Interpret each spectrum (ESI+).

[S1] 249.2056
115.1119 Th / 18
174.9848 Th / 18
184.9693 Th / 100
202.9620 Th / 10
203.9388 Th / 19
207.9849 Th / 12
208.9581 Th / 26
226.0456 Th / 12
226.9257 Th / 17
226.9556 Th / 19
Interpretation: The ion is C13H29O4+. A better scan would help confirm this. Some main peaks are unassigned, so the spectrum may be mixed. RT = 480 s

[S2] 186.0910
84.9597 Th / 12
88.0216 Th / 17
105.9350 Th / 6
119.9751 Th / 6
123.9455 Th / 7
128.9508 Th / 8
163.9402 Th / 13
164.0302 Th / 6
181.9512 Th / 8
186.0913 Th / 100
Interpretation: Best ion formula, uncertain: C12H12NO+. This ion alone may not settle the call. RT = 480 s

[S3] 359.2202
81.0186 Th / 23 CH5O4+
94.0264 Th / 40
107.0855 Th / 7 C8H11+
108.0420 Th / 21
145.1012 Th / 12 C11H13+
151.0972 Th / 9 C6H15O4+
190.1201 Th / 8
233.1387 Th / 64
341.1739 Th / 8
359.2199 Th / 100 precursor
Interpretation: Best ion formula, uncertain: C22H31O4+. A better scan would help confirm this. Estimated probability 0.69. RT = 480 s

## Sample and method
Source given for the study: environmental samples
Acquired on: Q Exactive
Preparation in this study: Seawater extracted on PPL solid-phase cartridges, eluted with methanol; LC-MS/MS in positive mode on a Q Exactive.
Material: seawater dissolved organic matter
Method: positive mode
Extract: PPL solid-phase extraction
Project: Marine DOM Hawaii K-Bay Survey
MassIVE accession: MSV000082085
